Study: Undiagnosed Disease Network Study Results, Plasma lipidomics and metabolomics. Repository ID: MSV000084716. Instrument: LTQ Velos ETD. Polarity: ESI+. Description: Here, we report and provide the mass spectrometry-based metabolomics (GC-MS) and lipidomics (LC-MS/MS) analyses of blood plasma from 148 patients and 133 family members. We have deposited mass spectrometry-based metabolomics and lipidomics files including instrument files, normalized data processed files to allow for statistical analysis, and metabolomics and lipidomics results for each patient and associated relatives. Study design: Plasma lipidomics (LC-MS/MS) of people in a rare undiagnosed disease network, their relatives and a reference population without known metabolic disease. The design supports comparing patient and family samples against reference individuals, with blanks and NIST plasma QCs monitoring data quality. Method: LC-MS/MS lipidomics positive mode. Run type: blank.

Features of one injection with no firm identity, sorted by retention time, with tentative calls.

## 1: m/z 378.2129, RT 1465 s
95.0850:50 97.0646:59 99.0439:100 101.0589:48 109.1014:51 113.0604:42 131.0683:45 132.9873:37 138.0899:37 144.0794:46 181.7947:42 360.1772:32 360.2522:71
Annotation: Best ion formula, uncertain: C17H32NO8+. A better scan would help confirm this. Confidence 0.73.
Annotated peaks: 360.1772 = C17H28O8+•; 113.0604 = C6H9O2+; 109.1014 = C8H13+; 101.0589 = C5H9O2+; 99.0439 = C5H7O2+; 97.0646 = C6H9O+; 95.0850 = C7H11+

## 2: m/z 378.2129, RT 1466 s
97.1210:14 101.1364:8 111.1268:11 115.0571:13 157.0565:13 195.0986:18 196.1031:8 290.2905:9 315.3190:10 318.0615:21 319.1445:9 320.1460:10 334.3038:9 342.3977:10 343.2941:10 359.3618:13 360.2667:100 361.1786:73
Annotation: Best ion formula, uncertain: C17H32NO8+. A better scan would help confirm this.

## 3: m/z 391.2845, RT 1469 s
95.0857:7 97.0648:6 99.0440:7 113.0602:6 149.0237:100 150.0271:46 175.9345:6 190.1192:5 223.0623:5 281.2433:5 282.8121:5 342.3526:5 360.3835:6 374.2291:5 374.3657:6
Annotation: [M+H]+ of C24H38O4; a weak lead is Dioctyl Phthalate, CCCCCCCCOC(=O)c1ccccc1C(=O)OCCCCCCCC or something close to it. Class: Benzene and substituted derivatives. Confidence 0.55.
Annotated peaks: 149.0237 = C8H5O3+; 113.0602 = C6H9O2+; 99.0440 = C5H7O2+; 97.0648 = C6H9O+; 95.0857 = C7H11+
Chance of each structure for C24H38O4 [M+H]+: Diisooctyl phthalate, CC(C)CCCCCOC(=O)c1ccccc1C(=O)OCCCCCC(C)C, p=5%; Dioctyl Phthalate, CCCCCCCCOC(=O)c1ccccc1C(=O)OCCCCCCCC, p=5%; Di-n-2-propylpentylphthalate, CCCC(CCC)COC(=O)c1ccccc1C(=O)OCC(CCC)CCC, p=4%; not listed, p=86%

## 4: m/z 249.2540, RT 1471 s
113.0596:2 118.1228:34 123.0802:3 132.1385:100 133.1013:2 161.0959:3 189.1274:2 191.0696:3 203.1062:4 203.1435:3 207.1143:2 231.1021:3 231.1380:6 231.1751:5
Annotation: Small ions: 132.1385 C7H18NO+, 118.1228 C6H16NO+. No formula scored well. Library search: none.

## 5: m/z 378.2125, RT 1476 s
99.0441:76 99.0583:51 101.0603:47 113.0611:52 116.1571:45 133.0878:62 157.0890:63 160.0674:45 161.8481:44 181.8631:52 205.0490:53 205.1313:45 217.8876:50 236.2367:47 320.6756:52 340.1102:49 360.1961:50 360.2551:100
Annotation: Best ion formula, uncertain: C17H32NO8+. A better scan would help confirm this.

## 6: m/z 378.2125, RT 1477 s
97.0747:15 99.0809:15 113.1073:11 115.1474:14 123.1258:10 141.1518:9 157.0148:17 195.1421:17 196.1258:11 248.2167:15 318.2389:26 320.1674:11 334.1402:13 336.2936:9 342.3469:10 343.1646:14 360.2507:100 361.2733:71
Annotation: Best ion formula, uncertain: C17H32NO8+. A better scan would help confirm this.

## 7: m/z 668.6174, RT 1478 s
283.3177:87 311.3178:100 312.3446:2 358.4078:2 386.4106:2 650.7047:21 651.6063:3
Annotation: Best ion formula, uncertain: C41H82NO5+. A better scan would help confirm this.

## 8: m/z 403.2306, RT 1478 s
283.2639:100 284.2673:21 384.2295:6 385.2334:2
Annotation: Formula candidates: C24H35O3S+, score 0.25. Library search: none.

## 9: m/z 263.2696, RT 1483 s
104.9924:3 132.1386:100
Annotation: Best ion formula, uncertain: C14H35N2O2+. Confidence 0.74.
Annotated peaks: 132.1386 = C7H18NO+

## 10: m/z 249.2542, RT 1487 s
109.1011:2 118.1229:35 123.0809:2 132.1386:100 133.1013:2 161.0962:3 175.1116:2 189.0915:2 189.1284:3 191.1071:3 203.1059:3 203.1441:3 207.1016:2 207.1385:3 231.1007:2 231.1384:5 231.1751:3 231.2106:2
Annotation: Small ions: 132.1386 C7H18NO+, 118.1229 C6H16NO+. No formula scored well. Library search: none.

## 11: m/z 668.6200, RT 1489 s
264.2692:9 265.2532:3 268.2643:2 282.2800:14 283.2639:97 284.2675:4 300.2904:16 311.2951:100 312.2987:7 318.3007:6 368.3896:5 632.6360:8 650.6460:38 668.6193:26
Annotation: Best ion formula, uncertain: C41H82NO5+.
Annotated peaks: 668.6193 = precursor; 368.3896 = C24H50NO+; 318.3007 = C18H40NO3+; 311.2951 = C20H39O2+; 300.2904 = C18H38NO2+; 283.2639 = C18H35O2+; 282.2800 = C18H36NO+; 264.2692 = C18H34N+

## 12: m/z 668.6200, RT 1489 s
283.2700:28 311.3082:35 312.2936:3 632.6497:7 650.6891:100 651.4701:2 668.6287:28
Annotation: Best ion formula, uncertain: C41H82NO5+. A better scan would help confirm this. Some main peaks are unassigned, so the spectrum may be mixed.

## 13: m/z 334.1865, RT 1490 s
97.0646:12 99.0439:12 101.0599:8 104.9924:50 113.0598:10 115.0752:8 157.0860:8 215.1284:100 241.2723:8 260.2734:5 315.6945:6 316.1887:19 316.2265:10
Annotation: Small ions: 157.0860 C8H13O3+, 115.0752 C6H11O2+, 113.0598 C6H9O2+, 101.0599 C5H9O2+, 99.0439 C5H7O2+, 97.0646 C6H9O+. No formula scored well. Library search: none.

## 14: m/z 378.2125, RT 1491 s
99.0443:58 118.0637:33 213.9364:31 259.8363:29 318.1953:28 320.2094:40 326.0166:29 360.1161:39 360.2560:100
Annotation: Best ion formula, uncertain: C17H32NO8+. A better scan would help confirm this.

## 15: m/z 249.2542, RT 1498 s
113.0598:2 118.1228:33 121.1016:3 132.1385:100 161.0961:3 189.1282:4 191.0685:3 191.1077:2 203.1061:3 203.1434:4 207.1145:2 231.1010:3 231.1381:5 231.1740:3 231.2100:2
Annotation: Small ions: 132.1385 C7H18NO+, 118.1228 C6H16NO+. No formula scored well. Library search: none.

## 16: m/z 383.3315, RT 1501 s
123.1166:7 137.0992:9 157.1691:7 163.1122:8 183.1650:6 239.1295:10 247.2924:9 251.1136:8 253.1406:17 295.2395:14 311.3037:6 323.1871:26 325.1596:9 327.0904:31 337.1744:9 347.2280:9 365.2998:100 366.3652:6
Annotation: Small ions: 163.1122 C11H15O+, 123.1166 C9H15+. No formula scored well. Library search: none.

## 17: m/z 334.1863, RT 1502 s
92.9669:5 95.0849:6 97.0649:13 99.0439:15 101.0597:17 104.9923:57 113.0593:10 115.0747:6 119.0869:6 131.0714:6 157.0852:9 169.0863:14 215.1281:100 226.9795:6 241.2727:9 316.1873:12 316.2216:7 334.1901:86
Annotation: Best ion formula, uncertain: C15H28NO7+. The call may need more than this one scan. Confidence 0.80.
Annotated peaks: 334.1901 = precursor; 215.1281 = C11H19O4+; 169.0863 = C9H13O3+; 157.0852 = C8H13O3+; 115.0747 = C6H11O2+; 113.0593 = C6H9O2+; 101.0597 = C5H9O2+; 99.0439 = C5H7O2+; 97.0649 = C6H9O+; 95.0849 = C7H11+

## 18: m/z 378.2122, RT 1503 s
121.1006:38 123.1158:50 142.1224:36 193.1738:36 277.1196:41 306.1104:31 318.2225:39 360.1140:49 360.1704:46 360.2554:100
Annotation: Best ion formula, uncertain: C17H32NO8+. A better scan would help confirm this.

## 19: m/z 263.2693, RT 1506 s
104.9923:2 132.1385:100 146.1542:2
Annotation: Best ion formula, uncertain: C14H35N2O2+. Confidence 0.74.
Annotated peaks: 132.1385 = C7H18NO+

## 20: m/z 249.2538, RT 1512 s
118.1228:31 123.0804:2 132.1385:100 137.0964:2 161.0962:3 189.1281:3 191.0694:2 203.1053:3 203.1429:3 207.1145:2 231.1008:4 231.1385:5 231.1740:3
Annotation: Small ions: 132.1385 C7H18NO+, 118.1228 C6H16NO+. No formula scored well. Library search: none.

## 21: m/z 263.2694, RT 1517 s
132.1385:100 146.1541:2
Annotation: Best ion formula, uncertain: C14H35N2O2+. Confidence 0.74.
Annotated peaks: 132.1385 = C7H18NO+

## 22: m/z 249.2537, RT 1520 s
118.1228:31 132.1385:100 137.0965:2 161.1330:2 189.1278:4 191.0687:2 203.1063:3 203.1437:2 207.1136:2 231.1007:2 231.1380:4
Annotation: Small ions: 132.1385 C7H18NO+, 118.1228 C6H16NO+. No formula scored well. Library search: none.

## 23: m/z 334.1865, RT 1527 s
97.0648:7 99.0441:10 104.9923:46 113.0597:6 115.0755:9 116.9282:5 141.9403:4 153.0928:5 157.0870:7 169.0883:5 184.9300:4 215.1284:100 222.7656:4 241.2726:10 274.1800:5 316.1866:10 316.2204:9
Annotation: Small ions: 115.0755 C6H11O2+, 113.0597 C6H9O2+, 99.0441 C5H7O2+, 97.0648 C6H9O+. No formula scored well. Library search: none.

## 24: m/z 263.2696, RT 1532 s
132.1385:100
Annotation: Best ion formula, uncertain: C14H35N2O2+. Confidence 0.74.
Annotated peaks: 132.1385 = C7H18NO+

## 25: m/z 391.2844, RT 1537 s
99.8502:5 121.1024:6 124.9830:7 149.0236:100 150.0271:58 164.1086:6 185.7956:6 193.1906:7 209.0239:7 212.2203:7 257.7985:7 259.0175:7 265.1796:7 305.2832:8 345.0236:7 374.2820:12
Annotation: [M+H]+ of C24H38O4; a weak lead is Dioctyl Phthalate, CCCCCCCCOC(=O)c1ccccc1C(=O)OCCCCCCCC or something close to it. Confidence 0.57.
Annotated peaks: 374.2820 = C24H38O3+•; 305.2832 = C21H37O+ (loss of C3H2O3); 265.1796 = C16H25O3+; 149.0236 = C8H5O3+
Chance of each structure for C24H38O4 [M+H]+: Dioctyl Phthalate, CCCCCCCCOC(=O)c1ccccc1C(=O)OCCCCCCCC, p=8%; Di-n-2-propylpentylphthalate, CCCC(CCC)COC(=O)c1ccccc1C(=O)OCC(CCC)CCC, p=5%; not listed, p=87%
